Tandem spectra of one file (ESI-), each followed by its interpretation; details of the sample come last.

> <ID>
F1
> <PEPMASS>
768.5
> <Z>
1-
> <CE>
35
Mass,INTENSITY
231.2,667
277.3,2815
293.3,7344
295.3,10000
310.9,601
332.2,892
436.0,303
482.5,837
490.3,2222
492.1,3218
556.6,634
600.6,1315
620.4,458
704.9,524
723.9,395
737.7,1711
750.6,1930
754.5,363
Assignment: Tentative composition C41H71NO10P-. Observed at 94.8 min.

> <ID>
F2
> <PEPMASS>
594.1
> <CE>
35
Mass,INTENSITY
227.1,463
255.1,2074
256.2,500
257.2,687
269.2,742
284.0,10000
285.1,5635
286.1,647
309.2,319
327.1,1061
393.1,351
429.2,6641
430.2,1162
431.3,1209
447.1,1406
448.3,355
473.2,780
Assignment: Tentative composition C27H29O15-. What was isolated is the M+1 isotope of that ion. Observed at 43.4 min.

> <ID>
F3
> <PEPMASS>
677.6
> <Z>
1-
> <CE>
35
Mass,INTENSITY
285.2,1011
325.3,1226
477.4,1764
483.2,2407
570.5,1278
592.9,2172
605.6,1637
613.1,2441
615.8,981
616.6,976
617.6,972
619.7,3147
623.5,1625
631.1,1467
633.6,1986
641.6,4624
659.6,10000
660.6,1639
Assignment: Reads as inorganic or metal-containing ion. Observed at 102.5 min.

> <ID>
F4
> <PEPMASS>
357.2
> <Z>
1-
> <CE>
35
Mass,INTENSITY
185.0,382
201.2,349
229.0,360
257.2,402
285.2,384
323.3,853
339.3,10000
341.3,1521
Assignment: Tentative composition C23H33O3-. This scan alone may not settle the call. Observed at 89.3 min.

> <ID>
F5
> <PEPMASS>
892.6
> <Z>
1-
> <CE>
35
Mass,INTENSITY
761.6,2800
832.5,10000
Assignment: Tentative composition C45H83NO14P-. Observed at 81.1 min.

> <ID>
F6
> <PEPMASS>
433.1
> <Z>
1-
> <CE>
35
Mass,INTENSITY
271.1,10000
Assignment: Tentative composition C21H21O10-. This scan alone may not settle the call. Observed at 47.9 min.

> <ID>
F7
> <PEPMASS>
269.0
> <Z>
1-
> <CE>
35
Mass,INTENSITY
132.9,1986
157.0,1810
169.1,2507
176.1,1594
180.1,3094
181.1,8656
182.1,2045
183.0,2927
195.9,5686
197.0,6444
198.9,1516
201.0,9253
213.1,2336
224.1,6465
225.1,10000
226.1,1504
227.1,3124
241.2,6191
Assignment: Tentative composition C15H9O5-. Observed at 49.5 min.

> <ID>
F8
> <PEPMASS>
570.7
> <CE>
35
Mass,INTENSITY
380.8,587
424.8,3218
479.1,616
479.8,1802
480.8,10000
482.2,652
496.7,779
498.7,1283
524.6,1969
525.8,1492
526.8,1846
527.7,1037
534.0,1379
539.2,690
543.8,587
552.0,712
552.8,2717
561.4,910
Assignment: Reads as inorganic or metal-containing ion. Observed at 105.5 min.

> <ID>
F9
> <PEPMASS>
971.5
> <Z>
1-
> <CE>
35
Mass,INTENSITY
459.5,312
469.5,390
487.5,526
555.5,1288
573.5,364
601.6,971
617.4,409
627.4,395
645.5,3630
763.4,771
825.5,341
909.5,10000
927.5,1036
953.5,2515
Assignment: Tentative composition C48H75O20-. Observed at 59.6 min.

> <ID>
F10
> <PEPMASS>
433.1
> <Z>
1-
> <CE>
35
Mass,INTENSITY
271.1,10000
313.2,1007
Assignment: Tentative composition C21H21O10-. This scan alone may not settle the call. Observed at 42.9 min.

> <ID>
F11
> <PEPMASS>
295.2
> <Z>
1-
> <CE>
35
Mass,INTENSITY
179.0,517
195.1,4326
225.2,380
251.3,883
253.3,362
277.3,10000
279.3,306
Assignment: Tentative composition C18H31O3-. This scan alone may not settle the call. Observed at 86.3 min.

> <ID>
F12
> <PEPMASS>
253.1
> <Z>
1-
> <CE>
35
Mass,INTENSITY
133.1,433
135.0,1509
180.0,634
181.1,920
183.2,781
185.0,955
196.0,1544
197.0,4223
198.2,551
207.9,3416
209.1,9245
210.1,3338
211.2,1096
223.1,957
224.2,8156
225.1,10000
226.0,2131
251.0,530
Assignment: Tentative composition C15H9O4-. This scan alone may not settle the call. Observed at 56.0 min.

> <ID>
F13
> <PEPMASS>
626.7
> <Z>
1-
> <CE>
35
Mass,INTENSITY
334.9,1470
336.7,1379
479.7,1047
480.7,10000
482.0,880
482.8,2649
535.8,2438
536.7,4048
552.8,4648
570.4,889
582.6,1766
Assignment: Reads as inorganic or metal-containing ion. Observed at 105.3 min.

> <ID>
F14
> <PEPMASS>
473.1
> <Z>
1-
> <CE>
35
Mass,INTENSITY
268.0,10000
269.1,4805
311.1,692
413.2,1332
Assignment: Tentative composition C23H21O11-. This spectrum alone may not be enough to confirm it. Observed at 49.6 min.

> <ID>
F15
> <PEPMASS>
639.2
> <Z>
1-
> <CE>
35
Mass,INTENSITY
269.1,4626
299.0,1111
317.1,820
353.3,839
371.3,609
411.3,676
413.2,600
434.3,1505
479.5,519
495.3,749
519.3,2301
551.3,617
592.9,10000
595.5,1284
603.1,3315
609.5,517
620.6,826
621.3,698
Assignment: Tentative composition C28H31O17-. This scan alone may not settle the call. Observed at 44.3 min.

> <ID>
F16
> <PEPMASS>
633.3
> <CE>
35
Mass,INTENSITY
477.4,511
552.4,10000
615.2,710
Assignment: Reads as multiply charged ion. Another ion of the same compound would help confirm this. Observed at 45.8 min.

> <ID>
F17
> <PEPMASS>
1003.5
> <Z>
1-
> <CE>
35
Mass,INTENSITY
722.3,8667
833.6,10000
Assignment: Tentative composition C49H79O21-. This scan alone may not settle the call. Observed at 64.3 min.

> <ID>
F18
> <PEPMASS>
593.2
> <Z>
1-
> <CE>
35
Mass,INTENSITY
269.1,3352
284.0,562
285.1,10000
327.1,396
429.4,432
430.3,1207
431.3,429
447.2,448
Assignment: Tentative composition C27H29O15-. Observed at 44.6 min.

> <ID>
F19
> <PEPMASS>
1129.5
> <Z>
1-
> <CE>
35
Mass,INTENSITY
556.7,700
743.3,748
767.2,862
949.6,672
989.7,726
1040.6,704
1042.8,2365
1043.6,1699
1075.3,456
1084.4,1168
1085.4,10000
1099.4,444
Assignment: Tentative composition C55H85O24-. This scan alone may not settle the call. Observed at 67.2 min.

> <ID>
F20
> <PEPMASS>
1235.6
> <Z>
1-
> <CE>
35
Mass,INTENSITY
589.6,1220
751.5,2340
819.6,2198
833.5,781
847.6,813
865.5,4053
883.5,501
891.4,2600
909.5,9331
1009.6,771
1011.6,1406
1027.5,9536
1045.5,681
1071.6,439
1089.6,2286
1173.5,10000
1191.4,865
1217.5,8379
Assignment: Tentative composition C59H95O27-. Observed at 48.7 min.

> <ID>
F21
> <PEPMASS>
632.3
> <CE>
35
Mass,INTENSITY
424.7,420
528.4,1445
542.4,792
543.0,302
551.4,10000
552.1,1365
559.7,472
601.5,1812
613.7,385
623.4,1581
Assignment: Reads as multiply charged ion. Another ion of the same compound would help confirm this. Observed at 46.9 min.

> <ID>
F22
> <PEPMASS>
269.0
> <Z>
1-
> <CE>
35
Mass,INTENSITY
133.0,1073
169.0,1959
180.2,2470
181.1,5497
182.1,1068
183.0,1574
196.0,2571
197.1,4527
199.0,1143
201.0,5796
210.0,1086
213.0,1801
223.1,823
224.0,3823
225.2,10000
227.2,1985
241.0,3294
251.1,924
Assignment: Tentative composition C15H9O5-. Observed at 44.0 min.

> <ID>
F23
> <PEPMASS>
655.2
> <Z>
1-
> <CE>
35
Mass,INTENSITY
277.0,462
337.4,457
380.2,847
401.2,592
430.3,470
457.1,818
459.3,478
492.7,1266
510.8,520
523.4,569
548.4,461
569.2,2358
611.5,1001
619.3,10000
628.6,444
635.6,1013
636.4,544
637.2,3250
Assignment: Tentative composition C28H31O18-. Observed at 41.7 min.

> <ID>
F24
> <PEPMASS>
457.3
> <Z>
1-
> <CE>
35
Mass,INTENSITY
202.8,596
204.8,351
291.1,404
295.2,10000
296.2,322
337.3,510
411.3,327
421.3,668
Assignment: Tentative composition C24H41O8-. Observed at 79.4 min.

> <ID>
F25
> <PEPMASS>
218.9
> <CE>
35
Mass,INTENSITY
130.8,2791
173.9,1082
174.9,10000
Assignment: Reads as inorganic or metal-containing ion. Observed at 105.9 min.

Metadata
Listed for the study as a whole: food metagenome, blank sample
Acquired on: LTQ-FT (Thermo Fisher Scientific)
Sample: food: Tofu; organism: food metagenome
Title: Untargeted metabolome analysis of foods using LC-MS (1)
